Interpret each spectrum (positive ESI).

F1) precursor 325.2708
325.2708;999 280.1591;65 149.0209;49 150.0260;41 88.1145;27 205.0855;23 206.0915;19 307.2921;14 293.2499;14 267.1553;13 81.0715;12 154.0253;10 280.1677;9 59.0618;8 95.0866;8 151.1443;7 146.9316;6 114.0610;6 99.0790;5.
The ion is C18H38NaO3+. Another ion of the same compound would help confirm this. RT = 2.9 min

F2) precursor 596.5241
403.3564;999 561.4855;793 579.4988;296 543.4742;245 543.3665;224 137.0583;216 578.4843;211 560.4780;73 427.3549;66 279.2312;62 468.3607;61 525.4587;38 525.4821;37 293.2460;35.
Ion formula probably C36H70NO5+. Another ion of the same compound would help confirm this. RT = 2.7 min

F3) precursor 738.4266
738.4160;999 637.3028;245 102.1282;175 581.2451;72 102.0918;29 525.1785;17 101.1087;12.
Fragments with one fitting formula: 102.1282 C6H16N+, 102.0918 C5H12NO+. Formula candidates: C35H64NO15+ 0.28. RT = 2.7 min

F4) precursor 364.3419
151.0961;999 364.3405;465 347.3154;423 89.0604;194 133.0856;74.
Likely 2-[2-(2-tetradecoxyethoxy)ethoxy]ethanol, CCCCCCCCCCCCCCOCCOCCOCCO or a close isomer (C20H42O4, [M+NH4]+). (p = 0.72). RT = 2.7 min.
Possible structures for C20H42O4 [M+NH4]+ (probability): 2-[2-(2-tetradecoxyethoxy)ethoxy]ethanol, CCCCCCCCCCCCCCOCCOCCOCCO (72%); something else (28%)
Fragment ions: 151.0961 C6H15O4+; 347.3154 C20H43O4+ (NH3 lost); 364.3405 C20H46NO4+ (precursor)

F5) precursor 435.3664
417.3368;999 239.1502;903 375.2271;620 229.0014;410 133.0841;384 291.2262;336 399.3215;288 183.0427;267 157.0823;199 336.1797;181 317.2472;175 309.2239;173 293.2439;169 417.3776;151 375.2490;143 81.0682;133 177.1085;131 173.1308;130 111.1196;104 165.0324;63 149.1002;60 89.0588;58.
Ion formula probably C24H51O6+. Another ion of the same compound would help confirm this. RT = 2.6 min

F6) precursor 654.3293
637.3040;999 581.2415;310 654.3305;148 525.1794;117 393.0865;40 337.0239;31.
Tentatively CC(C)(C)c1ccc(OP2(=O)OCC3(CO2)COP(=O)(Oc2ccc(C(C)(C)C)cc2C(C)(C)C)OC3)c(C(C)(C)C)c1 (C33H50O8P2, [M+NH4]+). (p = 0.63). RT = 2.6 min.
Possible structures for C33H50O8P2 [M+NH4]+ (probability): CC(C)(C)c1ccc(OP2(=O)OCC3(CO2)COP(=O)(Oc2ccc(C(C)(C)C)cc2C(C)(C)C)OC3)c(C(C)(C)C)c1 (63%); something else (37%)
Fragment ions: 393.0865 C15H23O8P2+; 525.1794 C25H35O8P2+; 581.2415 C29H43O8P2+ (C4H11N lost); 637.3040 C33H51O8P2+ (NH3 lost); 654.3305 C33H54NO8P2+ (precursor)

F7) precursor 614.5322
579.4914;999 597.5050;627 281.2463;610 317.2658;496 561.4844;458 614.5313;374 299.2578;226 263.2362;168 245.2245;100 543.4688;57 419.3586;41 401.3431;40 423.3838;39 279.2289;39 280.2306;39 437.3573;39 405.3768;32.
Ion C36H72NO6+, likely [M+NH4]+ of C36H68O6; structure open. (p = 0.88). RT = 2.7 min.
Fragment ions: 245.2245 C18H29+; 263.2362 C18H31O+; 281.2463 C18H33O2+; 299.2578 C18H35O3+; 561.4844 C36H65O4+ (2 H2O + NH3 lost); 597.5050 C36H69O6+ (NH3 lost); 614.5313 C36H72NO6+ (precursor)

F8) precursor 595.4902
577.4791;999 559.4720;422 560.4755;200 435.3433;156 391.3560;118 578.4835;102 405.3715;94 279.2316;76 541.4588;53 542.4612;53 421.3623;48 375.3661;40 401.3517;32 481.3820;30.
Ion C36H67O6+, likely [M+H]+ of C36H66O6; structure open. (p = 0.87). RT = 2.5 min.
Fragment ions: 279.2316 C18H31O2+; 391.3560 C26H47O2+; 405.3715 C27H49O2+; 435.3433 C27H47O4+; 541.4588 C36H61O3+ (3 H2O lost); 559.4720 C36H63O4+ (2 H2O lost); 577.4791 C36H65O5+ (H2O lost)

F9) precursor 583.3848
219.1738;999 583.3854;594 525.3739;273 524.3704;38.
Ion formula probably C33H51N4O5+. (p = 0.57). RT = 2.5 min.
Possible structures for C33H47N3O5 [M+NH4]+ (probability): CC(C)(C)c1cc(Cn2c(=O)[nH]c(=O)n(Cc3cc(C(C)(C)C)c(O)c(C(C)(C)C)c3)c2=O)cc(C(C)(C)C)c1O (46%); something else (54%)
Fragment ions: 219.1738 C15H23O+; 583.3854 C33H51N4O5+ (precursor)

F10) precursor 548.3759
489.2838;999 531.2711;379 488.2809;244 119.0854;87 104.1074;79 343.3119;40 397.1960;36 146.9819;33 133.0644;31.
Fragments with one fitting formula: 119.0854 C9H11+, 104.1074 C5H14NO+. RT = 2.5 min

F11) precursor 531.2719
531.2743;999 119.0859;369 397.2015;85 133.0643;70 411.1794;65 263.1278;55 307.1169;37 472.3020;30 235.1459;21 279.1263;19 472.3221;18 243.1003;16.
Fragments with one fitting formula: 119.0859 C9H11+. Formula candidates: C26H44O9P+ 0.48. RT = 2.4 min

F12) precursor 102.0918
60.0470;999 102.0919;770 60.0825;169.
Ion formula probably C5H12NO+. RT = 2.8 min

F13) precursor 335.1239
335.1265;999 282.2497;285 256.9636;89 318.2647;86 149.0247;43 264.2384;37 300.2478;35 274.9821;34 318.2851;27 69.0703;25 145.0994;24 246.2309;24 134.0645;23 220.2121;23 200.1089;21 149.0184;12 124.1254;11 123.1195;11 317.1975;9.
Ion formula probably C19H20NaO4+. Another ion of the same compound would help confirm this. RT = 2.8 min

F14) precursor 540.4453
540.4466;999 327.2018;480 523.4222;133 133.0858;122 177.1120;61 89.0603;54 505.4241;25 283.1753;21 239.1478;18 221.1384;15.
Ion C28H62NO8+, likely [M+NH4]+ of C28H58O8; structure open. (p = 0.87). RT = 2.5 min.
Possible structures for C28H58O8 [M+NH4]+ (probability): CCCCCCCCCCCCCCOCCOCCOCCOCCOCCOCCOCCO (26%); CCCCCCCCCCCCC(C)OCCOCCOCCOCCOCCOCCOCCO (in silico) (6%); something else (68%)
Fragment ions: 283.1753 C12H27O7+; 327.2018 C14H31O8+; 523.4222 C28H59O8+ (NH3 lost); 540.4466 C28H62NO8+ (precursor)

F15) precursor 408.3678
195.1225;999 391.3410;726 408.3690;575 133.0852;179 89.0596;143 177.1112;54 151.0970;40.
Tentatively 2-[2-[2-(2-tetradecoxyethoxy)ethoxy]ethoxy]ethanol, CCCCCCCCCCCCCCOCCOCCOCCOCCO or a related isomer (C22H46O5, [M+NH4]+). Likely class: Organooxygen compounds. (p = 0.51). RT = 2.6 min.
Possible structures for C22H46O5 [M+NH4]+ (probability): 2-[2-[2-(2-tetradecoxyethoxy)ethoxy]ethoxy]ethanol, CCCCCCCCCCCCCCOCCOCCOCCOCCO (51%); something else (49%)
Fragment ions: 151.0970 C6H15O4+; 195.1225 C8H19O5+; 391.3410 C22H47O5+ (NH3 lost); 408.3690 C22H50NO5+ (precursor)

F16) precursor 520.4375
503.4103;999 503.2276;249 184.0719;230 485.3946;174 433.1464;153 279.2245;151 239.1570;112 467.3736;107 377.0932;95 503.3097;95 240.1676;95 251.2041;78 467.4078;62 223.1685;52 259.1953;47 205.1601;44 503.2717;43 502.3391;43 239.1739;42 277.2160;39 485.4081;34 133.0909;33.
Ion formula probably C32H58NO4+. (p = 0.54). RT = 2.7 min.
Fragment ions: 184.0719 C9H12O4+•; 223.1685 C14H23O2+; 467.4078 C29H55O4+ (C3H3N lost); 503.4103 C32H55O4+ (NH3 lost)

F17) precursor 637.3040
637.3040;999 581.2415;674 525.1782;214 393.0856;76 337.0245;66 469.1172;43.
Ion formula probably C33H51O8P2+. Another ion of the same compound would help confirm this. (p = 0.76). RT = 2.6 min.
Fragment ions: 393.0856 C15H23O8P2+; 469.1172 C21H27O8P2+; 525.1782 C25H35O8P2+; 581.2415 C29H43O8P2+ (C4H8 lost); 637.3040 C33H51O8P2+ (precursor)

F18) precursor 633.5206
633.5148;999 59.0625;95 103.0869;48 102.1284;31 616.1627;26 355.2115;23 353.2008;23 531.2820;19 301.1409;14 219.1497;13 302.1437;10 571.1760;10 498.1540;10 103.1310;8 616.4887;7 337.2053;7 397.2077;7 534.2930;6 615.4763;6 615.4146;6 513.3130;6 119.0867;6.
Ion formula probably C38H69N2O5+. Another ion of the same compound would help confirm this. RT = 2.8 min

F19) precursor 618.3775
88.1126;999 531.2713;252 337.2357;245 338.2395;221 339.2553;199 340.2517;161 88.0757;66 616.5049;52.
Fragments with one fitting formula: 88.1126 C5H14N+, 88.0757 C4H10NO+. RT = 2.8 min

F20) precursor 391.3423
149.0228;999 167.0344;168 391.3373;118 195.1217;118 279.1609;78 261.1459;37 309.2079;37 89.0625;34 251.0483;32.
Ion formula probably C22H47O5+. The call may need more than this one scan. RT = 2.6 min

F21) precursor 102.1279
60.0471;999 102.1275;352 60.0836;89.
Ion formula probably C6H16N+. RT = 2.4 min

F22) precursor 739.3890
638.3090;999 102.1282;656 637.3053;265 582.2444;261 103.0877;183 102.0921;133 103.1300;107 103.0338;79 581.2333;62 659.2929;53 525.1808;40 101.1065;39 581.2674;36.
Fragments with one fitting formula: 102.1282 C6H16N+, 102.0921 C5H12NO+. RT = 2.7 min

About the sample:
Study design: Serum from people with fatty liver disease (NAFLD/NASH) was collected at baseline and after 1 and 12 months of subcutaneous leptin treatment. The study asks how the serum metabolome changes during leptin administration.
Method: positive mode QTOF
Run type: pooled QC
Project: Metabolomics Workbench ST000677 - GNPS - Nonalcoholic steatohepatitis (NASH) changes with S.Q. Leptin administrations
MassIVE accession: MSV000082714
